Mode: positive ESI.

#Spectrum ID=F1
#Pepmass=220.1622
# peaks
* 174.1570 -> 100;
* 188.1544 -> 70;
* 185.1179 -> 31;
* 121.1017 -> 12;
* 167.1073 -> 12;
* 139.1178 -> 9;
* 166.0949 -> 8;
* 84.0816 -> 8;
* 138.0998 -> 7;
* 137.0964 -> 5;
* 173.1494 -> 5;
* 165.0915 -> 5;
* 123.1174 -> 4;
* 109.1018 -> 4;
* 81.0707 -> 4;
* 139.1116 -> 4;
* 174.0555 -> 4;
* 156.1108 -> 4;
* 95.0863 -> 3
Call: Neutral losses: CH2O2 to 174.1570. Retention 10.8 min.

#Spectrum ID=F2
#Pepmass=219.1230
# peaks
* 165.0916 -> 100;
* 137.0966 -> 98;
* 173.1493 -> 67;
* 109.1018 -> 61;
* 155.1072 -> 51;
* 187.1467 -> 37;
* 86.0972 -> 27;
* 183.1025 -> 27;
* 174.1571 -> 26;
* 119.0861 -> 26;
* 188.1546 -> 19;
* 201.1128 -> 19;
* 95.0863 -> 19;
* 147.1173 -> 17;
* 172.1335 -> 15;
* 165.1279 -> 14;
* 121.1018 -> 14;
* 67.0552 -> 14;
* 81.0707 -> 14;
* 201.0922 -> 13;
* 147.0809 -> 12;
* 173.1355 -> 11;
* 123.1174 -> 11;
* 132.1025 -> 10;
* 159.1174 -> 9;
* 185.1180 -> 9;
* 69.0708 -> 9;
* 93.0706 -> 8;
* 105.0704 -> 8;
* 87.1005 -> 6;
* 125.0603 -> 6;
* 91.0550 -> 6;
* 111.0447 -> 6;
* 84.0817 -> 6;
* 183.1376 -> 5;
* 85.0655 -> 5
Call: Neutral losses: H2O to 201.1128, 2 H2O to 183.1025, 3 H2O to 165.0916, CH2O2 + H2O to 155.1072. Fragments with one fitting formula: 109.1018 C8H13+, 95.0863 C7H11+, 86.0972 C5H12N+, 84.0817 C5H10N+, 81.0707 C6H9+, 69.0708 C5H9+, 67.0552 C5H7+. Possible markers: 86.0972 (leucine or isoleucine immonium). Retention 10.8 min.

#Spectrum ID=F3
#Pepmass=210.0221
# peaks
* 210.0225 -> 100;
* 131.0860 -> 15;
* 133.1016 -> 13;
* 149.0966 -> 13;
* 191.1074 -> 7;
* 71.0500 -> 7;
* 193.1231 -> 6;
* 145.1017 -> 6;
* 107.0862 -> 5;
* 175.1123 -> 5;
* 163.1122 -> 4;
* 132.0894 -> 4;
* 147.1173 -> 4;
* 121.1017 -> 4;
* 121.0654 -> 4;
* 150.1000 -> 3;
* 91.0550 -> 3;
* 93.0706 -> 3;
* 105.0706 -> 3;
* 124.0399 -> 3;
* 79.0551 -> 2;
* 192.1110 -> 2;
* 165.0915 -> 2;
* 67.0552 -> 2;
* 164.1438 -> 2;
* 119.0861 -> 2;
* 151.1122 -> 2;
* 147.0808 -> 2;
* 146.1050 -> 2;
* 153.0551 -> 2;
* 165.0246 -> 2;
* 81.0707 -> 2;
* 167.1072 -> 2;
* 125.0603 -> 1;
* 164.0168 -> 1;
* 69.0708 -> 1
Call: Fragments with one fitting formula: 91.0550 C7H7+, 79.0551 C6H7+, 67.0552 C5H7+. Possible markers: 91.0550 (benzyl or tropylium). Retention 10.8 min.

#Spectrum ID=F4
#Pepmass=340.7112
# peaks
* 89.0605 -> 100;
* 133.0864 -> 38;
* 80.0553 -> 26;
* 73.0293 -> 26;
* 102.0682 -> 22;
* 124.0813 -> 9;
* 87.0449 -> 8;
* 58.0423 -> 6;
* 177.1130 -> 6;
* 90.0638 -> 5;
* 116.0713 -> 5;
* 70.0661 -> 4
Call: Fragments with one fitting formula: 89.0605 C4H9O2+, 87.0449 C4H7O2+, 73.0293 C3H5O2+. Possible markers: 89.0605 (polyethylene glycol unit). Retention 10.9 min.

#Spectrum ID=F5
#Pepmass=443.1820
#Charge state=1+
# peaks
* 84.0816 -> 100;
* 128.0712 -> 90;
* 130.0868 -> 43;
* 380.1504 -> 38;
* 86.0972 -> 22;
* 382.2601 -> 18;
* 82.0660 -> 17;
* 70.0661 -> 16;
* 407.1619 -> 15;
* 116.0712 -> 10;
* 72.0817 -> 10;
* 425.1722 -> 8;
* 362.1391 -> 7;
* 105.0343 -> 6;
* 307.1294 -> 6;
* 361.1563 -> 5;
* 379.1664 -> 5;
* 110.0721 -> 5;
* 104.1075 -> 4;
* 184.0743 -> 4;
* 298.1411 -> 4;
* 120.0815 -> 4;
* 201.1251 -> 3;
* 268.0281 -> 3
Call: Best ion formula, uncertain: C23H27N2O7+. Retention 10.9 min.
Peaks:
425.1722 C23H25N2O6+ (loss of H2O)
407.1619 C23H23N2O5+ (loss of 2 H2O)
380.1504 C22H22NO5+ (loss of CH5NO2)
379.1664 C22H23N2O4+ (loss of CH2O2 + H2O)
362.1391 C22H20NO4+ (loss of CH7NO3)
361.1563 C22H21N2O3+ (loss of CH6O4)
307.1294 C15H19N2O5+
130.0868 C6H12NO2+
128.0712 C6H10NO2+
116.0712 C5H10NO2+
105.0343 C7H5O+
104.1075 C5H14NO+
86.0972 C5H12N+
84.0816 C5H10N+
82.0660 C5H8N+
72.0817 C4H10N+
70.0661 C4H8N+

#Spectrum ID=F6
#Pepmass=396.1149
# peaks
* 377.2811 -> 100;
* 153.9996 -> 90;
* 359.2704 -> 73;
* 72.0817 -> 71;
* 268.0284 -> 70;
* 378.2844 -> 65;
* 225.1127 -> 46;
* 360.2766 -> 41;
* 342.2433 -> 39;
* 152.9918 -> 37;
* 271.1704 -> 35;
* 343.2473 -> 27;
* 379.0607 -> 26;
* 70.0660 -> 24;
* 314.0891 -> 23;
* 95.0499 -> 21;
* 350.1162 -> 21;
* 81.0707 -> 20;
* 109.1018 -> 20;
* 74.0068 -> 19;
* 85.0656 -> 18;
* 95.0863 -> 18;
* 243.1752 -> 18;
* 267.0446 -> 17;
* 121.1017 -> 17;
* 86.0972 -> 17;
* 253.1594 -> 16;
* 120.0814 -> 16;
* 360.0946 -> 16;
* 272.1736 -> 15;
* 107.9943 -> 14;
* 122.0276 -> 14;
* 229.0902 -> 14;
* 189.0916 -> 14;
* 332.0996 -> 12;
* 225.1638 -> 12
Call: Neutral losses: 2 H2O to 360.0946, CH2O2 + H2O to 332.0996. Fragments with one fitting formula: 121.1017 C9H13+, 120.0814 C8H10N+, 109.1018 C8H13+, 95.0863 C7H11+, 95.0499 C6H7O+, 86.0972 C5H12N+, 85.0656 C5H9O+, 81.0707 C6H9+, 72.0817 C4H10N+, 70.0660 C4H8N+. Possible markers: 120.0814 (phenylalanine immonium), 86.0972 (leucine or isoleucine immonium), 70.0660 (proline immonium). Retention 10.9 min.

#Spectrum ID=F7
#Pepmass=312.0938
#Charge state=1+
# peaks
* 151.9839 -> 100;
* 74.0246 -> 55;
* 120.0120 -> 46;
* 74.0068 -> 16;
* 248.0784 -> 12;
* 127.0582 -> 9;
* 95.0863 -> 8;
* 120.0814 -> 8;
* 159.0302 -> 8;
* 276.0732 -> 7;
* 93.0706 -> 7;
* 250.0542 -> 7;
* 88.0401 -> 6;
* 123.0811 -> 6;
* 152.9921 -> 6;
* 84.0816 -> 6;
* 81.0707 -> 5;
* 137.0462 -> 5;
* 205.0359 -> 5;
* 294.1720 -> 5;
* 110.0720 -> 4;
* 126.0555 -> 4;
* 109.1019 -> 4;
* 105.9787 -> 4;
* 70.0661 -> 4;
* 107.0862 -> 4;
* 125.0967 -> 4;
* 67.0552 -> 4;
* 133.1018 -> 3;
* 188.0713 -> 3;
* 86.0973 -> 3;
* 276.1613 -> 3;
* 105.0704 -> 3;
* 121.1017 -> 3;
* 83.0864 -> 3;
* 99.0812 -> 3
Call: Neutral losses: CH2O2 + H2O to 248.0784. Formula candidates: C11H22NO5S2+, score 0.73. Top candidate: [M+H]+ of C11H21NO5S2. If C11H22NO5S2+: assigned ions: 276.0732 C11H18NO3S2+, 248.0784 C10H18NO2S2+, 205.0359 C8H13O2S2+, 151.9839 C3H6NO2S2+, 127.0582 C7H11S+, 126.0555 C6H8NO2+, 123.0811 C8H11O+, 120.0814 C8H10N+, 120.0120 C3H6NO2S+, 109.1019 C8H13+, 95.0863 C7H11+, 93.0706 C7H9+, 88.0401 C3H6NO2+, 84.0816 C5H10N+, 81.0707 C6H9+, 74.0246 C2H4NO2+, 74.0068 C2H4NS+. Retention 11.0 min.

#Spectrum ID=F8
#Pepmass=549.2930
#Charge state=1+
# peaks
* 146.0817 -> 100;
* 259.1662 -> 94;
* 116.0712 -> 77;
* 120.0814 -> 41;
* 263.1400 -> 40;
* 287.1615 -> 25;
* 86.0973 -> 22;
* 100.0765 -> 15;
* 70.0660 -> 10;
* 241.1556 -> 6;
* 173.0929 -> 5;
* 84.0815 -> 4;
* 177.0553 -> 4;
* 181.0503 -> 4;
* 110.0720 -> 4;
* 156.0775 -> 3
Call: Best ion formula, uncertain: C27H41N4O8+. Retention 11.0 min.
Peaks:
287.1615 C13H23N2O5+
263.1400 C14H19N2O3+
259.1662 C12H23N2O4+
241.1556 C12H21N2O3+
173.0929 C7H13N2O3+
146.0817 C6H12NO3+
120.0814 C8H10N+
116.0712 C5H10NO2+
100.0765 C5H10NO+
86.0973 C5H12N+
84.0815 C5H10N+
70.0660 C4H8N+

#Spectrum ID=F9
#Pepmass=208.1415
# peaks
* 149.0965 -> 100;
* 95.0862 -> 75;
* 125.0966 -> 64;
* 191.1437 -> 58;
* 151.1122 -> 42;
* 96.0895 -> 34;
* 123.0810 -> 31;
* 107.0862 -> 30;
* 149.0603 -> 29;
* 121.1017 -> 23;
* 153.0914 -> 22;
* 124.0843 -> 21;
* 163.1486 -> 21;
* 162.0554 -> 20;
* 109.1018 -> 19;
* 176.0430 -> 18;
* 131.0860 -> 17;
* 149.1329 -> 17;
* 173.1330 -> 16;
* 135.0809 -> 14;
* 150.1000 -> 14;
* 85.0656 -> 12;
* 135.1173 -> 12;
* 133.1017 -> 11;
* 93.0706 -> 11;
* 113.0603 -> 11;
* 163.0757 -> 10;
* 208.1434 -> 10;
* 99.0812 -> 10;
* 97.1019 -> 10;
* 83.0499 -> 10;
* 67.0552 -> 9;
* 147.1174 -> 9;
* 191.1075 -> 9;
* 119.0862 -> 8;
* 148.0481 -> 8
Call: Best ion formula, uncertain: C13H19O2+. What was isolated is the M+1 isotope of that ion. Retention 11.1 min.

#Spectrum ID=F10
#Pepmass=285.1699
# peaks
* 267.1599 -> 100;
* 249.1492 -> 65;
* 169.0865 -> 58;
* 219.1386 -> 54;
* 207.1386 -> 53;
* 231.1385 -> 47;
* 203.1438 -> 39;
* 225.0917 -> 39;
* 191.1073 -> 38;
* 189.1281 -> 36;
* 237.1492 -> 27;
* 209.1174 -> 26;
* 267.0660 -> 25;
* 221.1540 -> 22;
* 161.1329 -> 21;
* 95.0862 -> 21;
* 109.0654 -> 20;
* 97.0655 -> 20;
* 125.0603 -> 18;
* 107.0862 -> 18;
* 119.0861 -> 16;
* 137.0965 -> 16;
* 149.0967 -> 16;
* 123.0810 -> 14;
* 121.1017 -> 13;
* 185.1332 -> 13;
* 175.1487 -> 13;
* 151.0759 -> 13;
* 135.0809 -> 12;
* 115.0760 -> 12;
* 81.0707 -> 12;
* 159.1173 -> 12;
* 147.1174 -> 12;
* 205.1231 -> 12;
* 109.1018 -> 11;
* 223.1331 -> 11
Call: Neutral losses: H2O to 267.1599, 2 H2O to 249.1492, 3 H2O to 231.1385, CH2O2 + H2O to 221.1540. Fragments with one fitting formula: 161.1329 C12H17+, 147.1174 C11H15+, 121.1017 C9H13+, 119.0861 C9H11+, 115.0760 C6H11O2+, 109.1018 C8H13+, 109.0654 C7H9O+, 107.0862 C8H11+, 97.0655 C6H9O+, 95.0862 C7H11+, 81.0707 C6H9+. Retention 11.1 min.

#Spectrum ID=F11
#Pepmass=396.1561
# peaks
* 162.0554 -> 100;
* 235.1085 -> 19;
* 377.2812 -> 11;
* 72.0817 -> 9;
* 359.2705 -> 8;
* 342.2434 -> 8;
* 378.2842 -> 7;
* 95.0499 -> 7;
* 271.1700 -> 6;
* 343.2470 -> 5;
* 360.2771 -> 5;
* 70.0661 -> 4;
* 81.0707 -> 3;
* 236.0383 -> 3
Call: Best ion formula, uncertain: C21H22N3O5+. Retention 11.1 min.
Peaks:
235.1085 C12H15N2O3+
162.0554 C9H8NO2+
95.0499 C6H7O+
72.0817 C4H10N+
70.0661 C4H8N+

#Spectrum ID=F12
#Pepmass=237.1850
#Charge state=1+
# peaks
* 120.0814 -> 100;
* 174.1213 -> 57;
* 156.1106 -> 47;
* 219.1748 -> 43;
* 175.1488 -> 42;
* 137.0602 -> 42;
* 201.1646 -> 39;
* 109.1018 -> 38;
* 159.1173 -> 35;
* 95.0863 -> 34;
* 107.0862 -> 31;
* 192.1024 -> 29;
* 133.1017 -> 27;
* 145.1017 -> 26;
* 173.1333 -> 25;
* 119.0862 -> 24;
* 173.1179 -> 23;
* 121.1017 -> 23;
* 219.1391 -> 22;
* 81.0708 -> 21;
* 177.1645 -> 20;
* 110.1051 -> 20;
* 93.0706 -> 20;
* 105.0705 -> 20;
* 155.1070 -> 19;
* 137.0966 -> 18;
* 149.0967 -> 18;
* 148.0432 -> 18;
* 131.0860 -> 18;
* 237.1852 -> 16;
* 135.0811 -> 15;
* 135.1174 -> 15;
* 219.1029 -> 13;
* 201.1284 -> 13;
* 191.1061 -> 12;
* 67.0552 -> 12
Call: Neutral losses: H2O to 219.1748, 2 H2O to 201.1646, C2H4O2 to 177.1645. Fragments with one fitting formula: 135.1174 C10H15+, 133.1017 C10H13+, 121.1017 C9H13+, 119.0862 C9H11+, 109.1018 C8H13+, 107.0862 C8H11+, 105.0705 C8H9+, 95.0863 C7H11+, 93.0706 C7H9+, 81.0708 C6H9+, 67.0552 C5H7+. Retention 11.2 min.

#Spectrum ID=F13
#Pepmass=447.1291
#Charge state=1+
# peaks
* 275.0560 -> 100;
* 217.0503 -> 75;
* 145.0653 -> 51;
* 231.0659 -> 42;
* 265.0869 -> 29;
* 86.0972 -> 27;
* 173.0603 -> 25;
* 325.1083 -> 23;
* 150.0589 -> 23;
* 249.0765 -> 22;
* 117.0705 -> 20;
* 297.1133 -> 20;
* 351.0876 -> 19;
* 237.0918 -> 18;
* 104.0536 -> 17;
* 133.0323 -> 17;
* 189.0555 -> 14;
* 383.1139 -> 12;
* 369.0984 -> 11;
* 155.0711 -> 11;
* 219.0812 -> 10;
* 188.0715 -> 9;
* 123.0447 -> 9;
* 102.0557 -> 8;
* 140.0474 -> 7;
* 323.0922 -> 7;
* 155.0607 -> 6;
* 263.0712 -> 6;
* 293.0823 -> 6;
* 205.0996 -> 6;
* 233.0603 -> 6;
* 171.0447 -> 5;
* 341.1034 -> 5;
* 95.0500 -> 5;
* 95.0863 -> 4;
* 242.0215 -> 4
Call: Neutral losses: CH2O2 + H2O to 383.1139. Fragments with one fitting formula: 155.0711 C8H11O3+, 123.0447 C7H7O2+, 117.0705 C9H9+, 102.0557 C4H8NO2+, 86.0972 C5H12N+. Possible markers: 86.0972 (leucine or isoleucine immonium). Retention 11.3 min.

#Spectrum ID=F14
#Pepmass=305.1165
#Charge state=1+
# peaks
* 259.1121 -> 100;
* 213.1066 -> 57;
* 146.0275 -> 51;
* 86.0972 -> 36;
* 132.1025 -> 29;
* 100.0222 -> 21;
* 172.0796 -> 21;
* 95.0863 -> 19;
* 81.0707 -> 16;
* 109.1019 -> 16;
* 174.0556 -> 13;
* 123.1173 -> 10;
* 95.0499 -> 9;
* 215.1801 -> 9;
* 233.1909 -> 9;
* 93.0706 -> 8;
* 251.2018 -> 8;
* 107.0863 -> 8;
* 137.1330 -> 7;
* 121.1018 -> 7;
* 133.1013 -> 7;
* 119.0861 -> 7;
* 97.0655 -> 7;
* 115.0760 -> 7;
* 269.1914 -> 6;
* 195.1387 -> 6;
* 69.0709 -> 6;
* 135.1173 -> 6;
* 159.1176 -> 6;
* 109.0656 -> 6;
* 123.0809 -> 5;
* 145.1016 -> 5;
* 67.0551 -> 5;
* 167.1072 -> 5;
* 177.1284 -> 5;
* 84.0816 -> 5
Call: Neutral losses: CH2O2 to 259.1121. Fragments with one fitting formula: 159.1176 C12H15+, 145.1016 C11H13+, 137.1330 C10H17+, 135.1173 C10H15+, 133.1013 C10H13+, 123.1173 C9H15+, 121.1018 C9H13+, 119.0861 C9H11+, 115.0760 C6H11O2+, 109.1019 C8H13+, 109.0656 C7H9O+, 107.0863 C8H11+, 97.0655 C6H9O+, 95.0863 C7H11+, 95.0499 C6H7O+, 93.0706 C7H9+, 86.0972 C5H12N+, 81.0707 C6H9+, 69.0709 C5H9+. Possible markers: 86.0972 (leucine or isoleucine immonium). Formula candidates: C12H21N2O5S+, score 0.48. Retention 11.3 min.

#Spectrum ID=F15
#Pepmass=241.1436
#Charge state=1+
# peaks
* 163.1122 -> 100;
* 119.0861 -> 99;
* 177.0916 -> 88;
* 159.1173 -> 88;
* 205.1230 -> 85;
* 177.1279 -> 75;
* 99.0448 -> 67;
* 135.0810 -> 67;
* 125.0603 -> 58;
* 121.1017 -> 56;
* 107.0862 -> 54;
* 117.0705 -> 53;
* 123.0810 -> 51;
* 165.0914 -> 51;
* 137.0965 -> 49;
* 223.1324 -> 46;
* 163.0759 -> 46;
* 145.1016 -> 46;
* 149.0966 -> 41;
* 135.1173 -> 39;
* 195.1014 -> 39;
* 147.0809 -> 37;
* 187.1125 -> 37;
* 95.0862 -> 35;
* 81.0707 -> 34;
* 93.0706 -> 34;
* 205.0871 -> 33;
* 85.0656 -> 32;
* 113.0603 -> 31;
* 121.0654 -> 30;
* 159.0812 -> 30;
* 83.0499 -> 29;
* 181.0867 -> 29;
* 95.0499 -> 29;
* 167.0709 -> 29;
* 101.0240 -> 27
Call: Ion C13H21O4+, likely [M+H]+ of C13H20O4; structure open. A better scan would help confirm this. Retention 11.3 min.
Peaks:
205.1230 C13H17O2+ (loss of 2 H2O)
187.1125 C13H15O+ (loss of 3 H2O)
181.0867 C10H13O3+ (loss of C3H8O)
177.1279 C12H17O+ (loss of CH2O2 + H2O)
177.0916 C11H13O2+ (loss of C2H8O2)
167.0709 C9H11O3+ (loss of C4H10O)
165.0914 C10H13O2+ (loss of C3H8O2)
163.1122 C11H15O+ (loss of C2H6O3)
163.0759 C10H11O2+ (loss of C3H10O2)
159.1173 C12H15+ (loss of CH6O4)
159.0812 C11H11O+ (loss of C2H10O3)
149.0966 C10H13O+ (loss of C3H8O3)
147.0809 C10H11O+ (loss of C3H10O3)
145.1016 C11H13+ (loss of C2H8O4)
137.0965 C9H13O+
135.1173 C10H15+
135.0810 C9H11O+
125.0603 C7H9O2+
123.0810 C8H11O+
121.1017 C9H13+
121.0654 C8H9O+
119.0861 C9H11+
117.0705 C9H9+
113.0603 C6H9O2+
107.0862 C8H11+
101.0240 C4H5O3+
99.0448 C5H7O2+
95.0862 C7H11+
95.0499 C6H7O+
93.0706 C7H9+
85.0656 C5H9O+
83.0499 C5H7O+
81.0707 C6H9+

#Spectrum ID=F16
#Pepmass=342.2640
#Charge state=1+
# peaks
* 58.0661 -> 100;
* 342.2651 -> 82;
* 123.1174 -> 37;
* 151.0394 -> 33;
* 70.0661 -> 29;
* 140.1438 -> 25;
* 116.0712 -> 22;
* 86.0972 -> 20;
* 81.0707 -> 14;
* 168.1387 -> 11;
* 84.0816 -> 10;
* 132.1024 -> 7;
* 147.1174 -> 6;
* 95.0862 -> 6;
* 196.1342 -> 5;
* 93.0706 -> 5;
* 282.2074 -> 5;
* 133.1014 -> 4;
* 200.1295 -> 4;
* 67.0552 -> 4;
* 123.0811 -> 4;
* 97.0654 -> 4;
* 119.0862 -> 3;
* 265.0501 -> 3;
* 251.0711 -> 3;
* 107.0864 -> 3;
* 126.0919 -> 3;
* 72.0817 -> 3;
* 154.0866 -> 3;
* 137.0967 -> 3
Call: Best ion formula, uncertain: C19H36NO4+. Retention 11.4 min.
Peaks:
342.2651 C19H36NO4+ (precursor)
282.2074 C16H28NO3+ (loss of C3H8O)
200.1295 C10H18NO3+
196.1342 C11H18NO2+
168.1387 C10H18NO+
151.0394 C8H7O3+
147.1174 C11H15+
140.1438 C9H18N+
133.1014 C10H13+
132.1024 C6H14NO2+
123.1174 C9H15+
123.0811 C8H11O+
116.0712 C5H10NO2+
97.0654 C6H9O+
95.0862 C7H11+
93.0706 C7H9+
86.0972 C5H12N+
84.0816 C5H10N+
81.0707 C6H9+
70.0661 C4H8N+
67.0552 C5H7+
58.0661 C3H8N+

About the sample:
Organism: Mus musculus
Instrument: Q-Exactive
Study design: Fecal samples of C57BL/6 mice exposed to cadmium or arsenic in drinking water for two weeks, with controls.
Method: nanoLC Q-Exactive positive DDA
Medium: drinking water
Time: 2 weeks exposure
Strain: C57BL/6
Material: feces
Dataset: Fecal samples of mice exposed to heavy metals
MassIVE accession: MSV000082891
